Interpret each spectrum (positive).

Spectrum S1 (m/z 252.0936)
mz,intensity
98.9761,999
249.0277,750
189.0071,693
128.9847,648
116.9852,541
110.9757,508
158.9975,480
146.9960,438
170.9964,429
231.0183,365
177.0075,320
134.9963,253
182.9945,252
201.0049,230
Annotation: No formula scored well. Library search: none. Observed at 229 s.

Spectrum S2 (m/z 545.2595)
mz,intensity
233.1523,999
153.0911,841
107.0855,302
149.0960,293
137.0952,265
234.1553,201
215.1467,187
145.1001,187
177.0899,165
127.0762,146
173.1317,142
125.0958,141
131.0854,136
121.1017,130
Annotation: C26H41O12+; most likely C26H40O12 as [M+H]+. No structure assigned. Observed at 231 s.
Peak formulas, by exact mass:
  107.0855 C8H11+
  121.1017 C9H13+
  125.0958 C8H13O+
  127.0762 C7H11O2+
  131.0854 C10H11+
  137.0952 C9H13O+
  145.1001 C11H13+
  149.0960 C10H13O+
  153.0911 C9H13O2+
  173.1317 C13H17+
  177.0899 C11H13O2+
Chance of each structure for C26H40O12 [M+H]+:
  CC(C=CC1(O)C(C)=CC(=O)CC1(C)C)=CCOC1OC(COC2OCC(O)(CO)C2O)C(O)C(O)C1O (in silico) 11%
  other 89%

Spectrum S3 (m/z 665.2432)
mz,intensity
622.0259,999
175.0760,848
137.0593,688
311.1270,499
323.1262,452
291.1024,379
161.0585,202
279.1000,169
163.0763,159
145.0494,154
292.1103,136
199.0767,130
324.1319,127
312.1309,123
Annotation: Ion formula C32H41O15+; adduct and structure open. Likely class: 2-arylbenzofuran flavonoids. Observed at 232 s.
Peak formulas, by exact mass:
  137.0593 C8H9O2+
  145.0494 C6H9O4+
  175.0760 C11H11O2+
  291.1024 C19H15O3+
  292.1103 C19H16O3+•
  311.1270 C19H19O4+

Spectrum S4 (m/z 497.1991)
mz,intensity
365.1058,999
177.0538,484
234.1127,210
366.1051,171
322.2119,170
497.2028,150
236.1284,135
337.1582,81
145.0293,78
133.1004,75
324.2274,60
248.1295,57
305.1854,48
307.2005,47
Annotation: C22H34NaO11+; most likely C22H34O11 as [M+Na]+. No structure assigned. A better scan would help confirm this. Observed at 232 s.
Peak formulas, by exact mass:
  133.1004 C10H13+
  145.0293 C9H5O2+
  177.0538 C10H9O3+
  365.1058 C12H22NaO11+
  497.2028 precursor

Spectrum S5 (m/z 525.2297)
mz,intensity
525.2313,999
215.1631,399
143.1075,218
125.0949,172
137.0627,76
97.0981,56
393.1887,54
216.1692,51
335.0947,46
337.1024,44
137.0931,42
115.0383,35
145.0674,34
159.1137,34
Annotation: C24H38NaO11+; most likely C24H38O11 as [M+Na]+. No structure assigned. A better scan would help confirm this. Observed at 234 s.
Peak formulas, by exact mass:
  115.0383 C5H7O3+
  137.0931 C7H14NaO+
  143.1075 C8H15O2+
  215.1631 C12H23O3+
  335.0947 C11H20NaO10+
  393.1887 C19H30NaO7+
  525.2313 precursor
Chance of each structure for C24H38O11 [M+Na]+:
  CC1=C(C=CC(C)OC2OC(COC3OCC(O)C(O)C3O)C(O)C(O)C2O)C(C)(C)CC(=O)C1 15%
  CC(=O)C=CC1=C(C)CC(OC2OC(COC3OCC(O)(CO)C3O)C(O)C(O)C2O)CC1(C)C 7%
  other 78%

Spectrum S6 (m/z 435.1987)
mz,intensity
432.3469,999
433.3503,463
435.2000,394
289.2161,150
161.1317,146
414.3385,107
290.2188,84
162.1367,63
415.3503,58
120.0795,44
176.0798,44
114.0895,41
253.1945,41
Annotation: Best ion formula, uncertain: C21H32NaO8+. This ion alone may not settle the call. Much of the strong signal is not assigned to this ion. Observed at 235 s.

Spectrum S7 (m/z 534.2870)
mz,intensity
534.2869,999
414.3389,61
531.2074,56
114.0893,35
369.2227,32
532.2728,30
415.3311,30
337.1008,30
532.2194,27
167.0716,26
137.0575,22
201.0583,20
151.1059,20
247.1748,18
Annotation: Ion formula C27H45NNaO6S+; adduct and structure open. This ion alone may not settle the call. Observed at 241 s.

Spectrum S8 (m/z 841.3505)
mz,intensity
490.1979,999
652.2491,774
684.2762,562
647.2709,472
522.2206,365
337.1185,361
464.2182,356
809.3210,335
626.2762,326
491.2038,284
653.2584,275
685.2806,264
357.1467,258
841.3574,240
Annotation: Tentatively COC(=O)C1C(=O)c2c([nH]c(Cc3[nH]c(C=O)c(C)c3CCOC3OC(CO)C(O)C(O)C3O)c2C)C1c1[nH]c(CC2NC(=O)C(C(O)CO)=C2C)c(C)c1CCC(=O)O or a related isomer (C41H52N4O15, [M+H]+). Likely class: Tetrapyrroles and derivatives. Observed at 244 s.
Peak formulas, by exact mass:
  337.1185 C19H17N2O4+
  357.1467 C22H19N3O2+•
  464.2182 C26H30N3O5+
  490.1979 C27H28N3O6+
  522.2206 C25H34N2O10+•
  652.2491 C33H38N3O11+
  653.2584 C35H41O12+
  684.2762 C34H42N3O12+
  809.3210 C40H49N4O14+
  841.3574 precursor
Chance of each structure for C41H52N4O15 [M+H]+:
  COC(=O)C1C(=O)c2c([nH]c(Cc3[nH]c(C=O)c(C)c3CCOC3OC(CO)C(O)C(O)C3O)c2C)C1c1[nH]c(CC2NC(=O)C(C(O)CO)=C2C)c(C)c1CCC(=O)O 69%
  other 31%

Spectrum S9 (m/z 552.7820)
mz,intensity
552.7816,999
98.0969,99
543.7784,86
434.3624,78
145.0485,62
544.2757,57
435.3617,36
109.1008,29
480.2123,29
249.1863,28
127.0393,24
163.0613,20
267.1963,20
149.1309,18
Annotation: Low-mass fragments fit 127.0393 C6H7O3+, 109.1008 C8H13+, 98.0969 C6H12N+. No formula scored well. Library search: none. Observed at 245 s.

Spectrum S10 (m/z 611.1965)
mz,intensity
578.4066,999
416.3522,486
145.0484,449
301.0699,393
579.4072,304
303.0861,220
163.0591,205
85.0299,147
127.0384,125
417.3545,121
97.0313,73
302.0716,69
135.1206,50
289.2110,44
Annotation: Best ion formula, uncertain: C28H35O15+. Much of the strong signal is not assigned to this ion. Observed at 246 s.

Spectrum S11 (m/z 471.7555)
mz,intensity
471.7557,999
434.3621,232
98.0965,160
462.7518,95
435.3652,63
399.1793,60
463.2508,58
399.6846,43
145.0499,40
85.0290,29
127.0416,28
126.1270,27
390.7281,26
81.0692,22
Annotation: Low-mass fragments fit 126.1270 C8H16N+, 98.0965 C6H12N+, 81.0692 C6H9+. No formula scored well. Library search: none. Observed at 246 s.

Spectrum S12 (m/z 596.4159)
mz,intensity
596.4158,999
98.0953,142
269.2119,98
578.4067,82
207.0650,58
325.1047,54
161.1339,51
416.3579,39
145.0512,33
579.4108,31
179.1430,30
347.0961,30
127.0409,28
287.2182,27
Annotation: Best ion formula, uncertain: C33H58NO8+. Observed at 247 s.

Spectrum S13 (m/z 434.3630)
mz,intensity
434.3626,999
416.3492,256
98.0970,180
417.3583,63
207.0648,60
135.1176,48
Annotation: Best ion formula, uncertain: C27H48NO3+. Observed at 247 s.

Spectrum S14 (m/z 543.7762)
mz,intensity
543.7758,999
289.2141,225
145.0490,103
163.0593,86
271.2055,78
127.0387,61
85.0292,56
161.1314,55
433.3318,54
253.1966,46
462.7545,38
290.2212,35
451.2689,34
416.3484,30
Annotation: Low-mass fragments fit 127.0387 C6H7O3+. No formula scored well. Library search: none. Observed at 250 s.

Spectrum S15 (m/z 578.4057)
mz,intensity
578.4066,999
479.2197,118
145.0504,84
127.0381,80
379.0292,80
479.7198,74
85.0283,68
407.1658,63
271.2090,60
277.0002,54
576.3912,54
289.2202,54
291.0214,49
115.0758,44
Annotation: Ion formula C33H56NO7+; adduct and structure open. A better scan would help confirm this. Observed at 252 s.

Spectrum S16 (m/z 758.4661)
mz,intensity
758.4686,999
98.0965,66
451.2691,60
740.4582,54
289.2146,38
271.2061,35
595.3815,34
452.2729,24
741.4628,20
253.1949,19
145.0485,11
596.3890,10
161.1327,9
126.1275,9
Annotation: Low-mass fragments fit 161.1327 C12H17+, 126.1275 C8H16N+, 98.0965 C6H12N+. No formula scored well. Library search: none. Observed at 253 s.

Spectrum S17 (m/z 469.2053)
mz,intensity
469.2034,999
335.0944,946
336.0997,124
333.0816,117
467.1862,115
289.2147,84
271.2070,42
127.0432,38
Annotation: Best ion formula, uncertain: C21H34NaO10+. Observed at 255 s.
Peak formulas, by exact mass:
  289.2147 C17H30NaO2+
  333.0816 C13H17O10+
  335.0944 C11H20NaO10+
  469.2034 precursor

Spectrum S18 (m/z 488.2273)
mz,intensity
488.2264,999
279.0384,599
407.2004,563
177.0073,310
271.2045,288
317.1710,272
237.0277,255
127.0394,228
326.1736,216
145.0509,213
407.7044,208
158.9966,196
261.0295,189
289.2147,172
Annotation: Losses from the precursor: C6H10O5 to 326.1736. Low-mass fragments fit 145.0509 C7H5N4+, 127.0394 C6H7O3+. No formula scored well. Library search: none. Observed at 258 s.

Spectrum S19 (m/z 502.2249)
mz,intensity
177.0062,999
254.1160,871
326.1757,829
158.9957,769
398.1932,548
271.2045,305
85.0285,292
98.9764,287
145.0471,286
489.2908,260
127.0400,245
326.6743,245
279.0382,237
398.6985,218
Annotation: Low-mass fragments fit 85.0285 C4H5O2+. No formula scored well. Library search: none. Observed at 258 s.

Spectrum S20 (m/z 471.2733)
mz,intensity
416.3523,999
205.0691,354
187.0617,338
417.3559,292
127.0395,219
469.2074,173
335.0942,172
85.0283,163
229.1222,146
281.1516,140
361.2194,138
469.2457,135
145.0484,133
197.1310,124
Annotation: Low-mass fragments fit 127.0395 C6H7O3+, 85.0283 C4H5O2+. No formula scored well. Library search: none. Observed at 260 s.

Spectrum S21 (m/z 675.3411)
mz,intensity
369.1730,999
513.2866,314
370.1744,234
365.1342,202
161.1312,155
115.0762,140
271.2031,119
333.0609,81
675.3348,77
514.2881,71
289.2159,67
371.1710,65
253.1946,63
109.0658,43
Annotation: Losses from the precursor: C6H10O5 to 513.2866. No formula scored well. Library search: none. Observed at 262 s.

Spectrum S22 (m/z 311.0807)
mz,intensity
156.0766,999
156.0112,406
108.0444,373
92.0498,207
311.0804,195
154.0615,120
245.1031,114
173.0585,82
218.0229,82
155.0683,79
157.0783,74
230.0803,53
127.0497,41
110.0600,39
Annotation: [M+H]+ of C12H14N4O4S, probably Sulfadimethoxine, COc1cc(NS(=O)(=O)c2ccc(N)cc2)nc(OC)n1. Likely class: Benzene and substituted derivatives. Observed at 263 s.
Peak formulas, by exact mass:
  92.0498 C6H6N+
  108.0444 C6H6NO+
  127.0497 C5H7N2O2+
  154.0615 C6H8N3O2+
  156.0112 C6H6NO2S+
  156.0766 C6H10N3O2+
  218.0229 C6H8N3O4S+
  245.1031 C12H13N4O2+
  311.0804 precursor
Chance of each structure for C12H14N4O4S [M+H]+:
  Sulfadimethoxine, COc1cc(NS(=O)(=O)c2ccc(N)cc2)nc(OC)n1 79%
  sulphamoprine, COc1cc(OC)nc(NS(=O)(=O)c2ccc(N)cc2)n1 9%
  Sulfadoxine, COc1ncnc(NS(=O)(=O)c2ccc(N)cc2)c1OC 5%
  other 7%

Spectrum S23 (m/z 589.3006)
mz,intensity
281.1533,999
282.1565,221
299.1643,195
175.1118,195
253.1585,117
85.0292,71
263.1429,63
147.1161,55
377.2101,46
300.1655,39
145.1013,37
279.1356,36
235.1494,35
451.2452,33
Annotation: C32H45O10+; most likely C32H44O10 as [M+H]+. No structure assigned. Likely class: Steroids and steroid derivatives. Observed at 263 s.
Peak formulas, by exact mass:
  85.0292 C4H5O2+
  147.1161 C11H15+
  175.1118 C12H15O+
  253.1585 C18H21O+
  263.1429 C19H19O+
  281.1533 C19H21O2+
  299.1643 C19H23O3+
  377.2101 C25H29O3+

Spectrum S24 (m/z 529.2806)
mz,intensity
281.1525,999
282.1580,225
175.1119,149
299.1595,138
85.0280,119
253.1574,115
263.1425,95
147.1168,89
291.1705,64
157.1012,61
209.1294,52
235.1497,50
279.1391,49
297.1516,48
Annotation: Best ion formula, uncertain: C30H41O8+. Observed at 263 s.
Peak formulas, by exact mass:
  85.0280 C4H5O2+
  147.1168 C11H15+
  157.1012 C12H13+
  175.1119 C12H15O+
  263.1425 C19H19O+
  281.1525 C19H21O2+

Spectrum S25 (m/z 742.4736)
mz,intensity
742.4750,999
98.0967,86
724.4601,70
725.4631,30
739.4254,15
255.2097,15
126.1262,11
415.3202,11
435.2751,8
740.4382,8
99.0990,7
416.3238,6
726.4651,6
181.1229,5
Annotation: Best ion formula, uncertain: C39H68NO12+. Observed at 266 s.
Peak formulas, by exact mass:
  98.0967 C6H12N+
  181.1229 C11H17O2+
  255.2097 C19H27+
  415.3202 C27H43O3+
  435.2751 C25H39O6+
  724.4601 C39H66NO11+
  742.4750 precursor

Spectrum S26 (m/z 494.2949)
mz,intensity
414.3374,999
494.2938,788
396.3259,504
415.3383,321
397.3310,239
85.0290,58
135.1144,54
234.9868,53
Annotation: C27H44NO5S+; most likely C27H43NO5S as [M+H]+. No structure assigned. Observed at 266 s.
Peak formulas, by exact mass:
  85.0290 C4H5O2+
  396.3259 C27H42NO+
  414.3374 C27H44NO2+
  494.2938 precursor

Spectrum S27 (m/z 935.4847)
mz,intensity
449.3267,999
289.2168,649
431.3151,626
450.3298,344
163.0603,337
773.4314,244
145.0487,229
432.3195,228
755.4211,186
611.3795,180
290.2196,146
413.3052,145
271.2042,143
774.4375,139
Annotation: C45H75O20+; most likely C45H74O20 as [M+H]+. No structure assigned. Likely class: Steroids and steroid derivatives. Observed at 267 s.
Peak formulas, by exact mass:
  145.0487 C6H9O4+
  163.0603 C6H11O5+
  289.2168 C19H29O2+
  413.3052 C27H41O3+
  431.3151 C27H43O4+
  449.3267 C27H45O5+
  611.3795 C33H55O10+
  755.4211 C39H63O14+
  773.4314 C39H65O15+
  774.4375 C39H66O15+•

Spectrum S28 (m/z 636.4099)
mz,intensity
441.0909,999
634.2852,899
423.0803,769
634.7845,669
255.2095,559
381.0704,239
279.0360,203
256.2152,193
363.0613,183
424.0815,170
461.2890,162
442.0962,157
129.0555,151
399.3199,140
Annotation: Ion formula C35H58NO9+; adduct and structure open. A better scan would help confirm this. Much of the strong signal is not assigned to this ion. Observed at 268 s.

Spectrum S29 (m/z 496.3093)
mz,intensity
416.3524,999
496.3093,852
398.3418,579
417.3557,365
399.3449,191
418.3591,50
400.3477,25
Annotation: Best ion formula, uncertain: C27H46NO5S+. Likely class: Steroids and steroid derivatives. Observed at 274 s.
Peak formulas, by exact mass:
  398.3418 C27H44NO+
  416.3524 C27H46NO2+
  496.3093 precursor
Chance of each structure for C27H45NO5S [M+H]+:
  CC(C)CCCC(C)C1CCC2C3CC(=NO)C4=CC(OS(=O)(=O)O)CCC4(C)C3CCC12C 10%
  CC1CCC2C(C)C3CCC4C(CC5C4CC(O)C4CC(OS(=O)(=O)O)CCC45C)C3CN2C1 (in silico) 5%
  other 85%

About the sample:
Source given for the study: food metagenome
Instrument: maXis
Method: dilution 1x
Material: ground cherry
Title: GFOP - subsets - Qemistree
Tags: food, global foodomics
MassIVE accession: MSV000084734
